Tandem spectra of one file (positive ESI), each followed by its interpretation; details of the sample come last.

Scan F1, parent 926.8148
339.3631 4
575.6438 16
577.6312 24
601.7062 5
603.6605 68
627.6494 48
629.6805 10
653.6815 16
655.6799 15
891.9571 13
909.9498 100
Best ion formula, uncertain: C59H108NO6+. Observed at 1680 s.

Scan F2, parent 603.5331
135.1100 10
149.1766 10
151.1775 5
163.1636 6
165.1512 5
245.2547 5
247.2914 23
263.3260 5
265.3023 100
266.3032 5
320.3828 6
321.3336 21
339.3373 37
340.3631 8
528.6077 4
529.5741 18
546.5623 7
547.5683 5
Best ion formula, uncertain: C39H71O4+. A better scan would help confirm this. Much of the strong signal is not assigned to this ion. Observed at 1669 s.

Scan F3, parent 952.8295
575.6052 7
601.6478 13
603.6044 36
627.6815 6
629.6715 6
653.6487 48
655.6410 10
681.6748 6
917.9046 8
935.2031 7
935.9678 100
Best ion formula, uncertain: C61H110NO6+. A better scan would help confirm this. Much of the strong signal is not assigned to this ion. Observed at 1679 s.

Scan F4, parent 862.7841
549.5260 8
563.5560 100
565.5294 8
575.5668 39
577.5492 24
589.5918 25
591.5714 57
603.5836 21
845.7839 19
Best ion formula, uncertain: C54H104NO6+. A better scan would help confirm this. Observed at 1675 s.

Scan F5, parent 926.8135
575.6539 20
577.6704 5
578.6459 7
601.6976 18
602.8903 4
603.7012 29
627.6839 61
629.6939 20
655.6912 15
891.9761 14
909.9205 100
Best ion formula, uncertain: C59H108NO6+. A better scan would help confirm this. Observed at 1673 s.

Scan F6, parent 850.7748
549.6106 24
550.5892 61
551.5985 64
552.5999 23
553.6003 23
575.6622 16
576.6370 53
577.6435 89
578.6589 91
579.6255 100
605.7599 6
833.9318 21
Best ion formula, uncertain: C53H102NO6+. What was isolated is the M+2 isotope of that ion. Observed at 1672 s.

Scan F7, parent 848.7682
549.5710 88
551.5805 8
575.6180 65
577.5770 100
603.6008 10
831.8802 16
Best ion formula, uncertain: C53H102NO6+. Observed at 1668 s.

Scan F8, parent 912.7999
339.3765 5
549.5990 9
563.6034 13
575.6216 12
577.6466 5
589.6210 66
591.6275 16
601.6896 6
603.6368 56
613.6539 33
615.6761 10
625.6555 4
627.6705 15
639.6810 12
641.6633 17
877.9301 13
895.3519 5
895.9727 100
Best ion formula, uncertain: C58H106NO6+. Observed at 1671 s.

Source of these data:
Organism or sample type: Homo sapiens
Acquired on: LTQ Orbitrap Velos
Preparation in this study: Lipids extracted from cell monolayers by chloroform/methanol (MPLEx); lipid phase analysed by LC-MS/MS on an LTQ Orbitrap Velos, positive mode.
Treatment: Ebola virus infection
Time: 0 h
Material: hepatocarcinoma cell line cells
Extract: chloroform/methanol lipid phase (MPLEx)
Method: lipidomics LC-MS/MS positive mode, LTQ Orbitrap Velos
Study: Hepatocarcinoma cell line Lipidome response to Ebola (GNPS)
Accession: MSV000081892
